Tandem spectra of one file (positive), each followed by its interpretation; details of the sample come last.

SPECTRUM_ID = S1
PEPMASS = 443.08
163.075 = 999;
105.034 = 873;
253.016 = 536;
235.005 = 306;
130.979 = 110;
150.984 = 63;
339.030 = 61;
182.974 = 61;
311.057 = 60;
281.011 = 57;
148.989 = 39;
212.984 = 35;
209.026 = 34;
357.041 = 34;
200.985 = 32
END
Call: No formula scored well. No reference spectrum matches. It comes off at 319 s.

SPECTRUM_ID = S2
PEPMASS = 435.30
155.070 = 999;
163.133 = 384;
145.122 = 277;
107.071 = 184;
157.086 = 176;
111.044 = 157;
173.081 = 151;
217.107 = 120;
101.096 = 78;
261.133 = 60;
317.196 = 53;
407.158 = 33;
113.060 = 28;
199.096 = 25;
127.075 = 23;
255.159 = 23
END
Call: By mass alone: 163.133 C8H19O3+, 157.086 C8H13O3+, 155.070 C8H11O3+, 145.122 C8H17O2+, 111.044 C6H7O2+, 107.071 C4H11O3+, 101.096 C6H13O+. No formula scored well. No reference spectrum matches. It comes off at 322 s.

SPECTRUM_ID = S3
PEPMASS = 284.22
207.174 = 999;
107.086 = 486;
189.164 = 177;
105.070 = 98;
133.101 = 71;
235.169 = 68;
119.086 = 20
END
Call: No formula scored well. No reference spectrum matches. It comes off at 323 s.

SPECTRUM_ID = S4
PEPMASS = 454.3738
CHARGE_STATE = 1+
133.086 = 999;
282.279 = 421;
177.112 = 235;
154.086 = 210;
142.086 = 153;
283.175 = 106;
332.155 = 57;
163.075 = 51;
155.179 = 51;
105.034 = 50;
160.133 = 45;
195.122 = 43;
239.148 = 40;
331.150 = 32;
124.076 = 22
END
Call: By mass alone: 155.179 C11H23+, 154.086 C8H12NO2+, 142.086 C7H12NO2+, 133.086 C6H13O3+. No formula scored well. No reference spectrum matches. It comes off at 326 s.

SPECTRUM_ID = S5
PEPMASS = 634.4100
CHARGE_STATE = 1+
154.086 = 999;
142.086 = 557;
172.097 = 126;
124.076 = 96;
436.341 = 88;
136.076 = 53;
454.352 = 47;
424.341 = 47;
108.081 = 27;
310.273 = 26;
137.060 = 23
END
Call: By mass alone: 154.086 C8H12NO2+, 142.086 C7H12NO2+, 136.076 C8H10NO+, 124.076 C7H10NO+. No formula scored well. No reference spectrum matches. It comes off at 327 s.

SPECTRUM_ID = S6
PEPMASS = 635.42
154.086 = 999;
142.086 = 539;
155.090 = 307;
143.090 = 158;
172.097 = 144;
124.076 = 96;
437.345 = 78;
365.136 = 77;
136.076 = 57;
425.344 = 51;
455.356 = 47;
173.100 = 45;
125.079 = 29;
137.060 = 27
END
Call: By mass alone: 172.097 C8H14NO3+, 154.086 C8H12NO2+, 142.086 C7H12NO2+, 136.076 C8H10NO+, 124.076 C7H10NO+. No formula scored well. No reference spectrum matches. It comes off at 328 s.

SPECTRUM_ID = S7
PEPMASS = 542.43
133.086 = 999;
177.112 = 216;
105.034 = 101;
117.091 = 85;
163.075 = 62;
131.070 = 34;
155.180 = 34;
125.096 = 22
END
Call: By mass alone: 133.086 C6H13O3+, 117.091 C6H13O2+. No formula scored well. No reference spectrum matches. It comes off at 328 s.

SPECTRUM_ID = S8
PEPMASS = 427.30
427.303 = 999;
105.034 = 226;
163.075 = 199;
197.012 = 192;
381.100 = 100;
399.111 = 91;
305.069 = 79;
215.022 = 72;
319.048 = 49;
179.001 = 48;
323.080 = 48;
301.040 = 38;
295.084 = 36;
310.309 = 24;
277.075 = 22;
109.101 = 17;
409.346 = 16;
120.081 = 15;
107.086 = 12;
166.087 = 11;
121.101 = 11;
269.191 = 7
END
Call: By mass alone: 166.087 C9H12NO2+, 120.081 C8H10N+, 109.101 C8H13+, 107.086 C8H11+. No formula scored well. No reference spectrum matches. It comes off at 332 s.

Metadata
Organisms in the study include: Homo sapiens, Felis catus
Mass spectrometer: qExactive
Preparation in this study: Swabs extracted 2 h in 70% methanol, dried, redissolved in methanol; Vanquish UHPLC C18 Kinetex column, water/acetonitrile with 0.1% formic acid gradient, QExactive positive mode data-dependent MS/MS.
Extract: 70% methanol swab extract
Method: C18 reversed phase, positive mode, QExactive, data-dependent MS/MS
Title: Fermentation Festival Samples GNPS
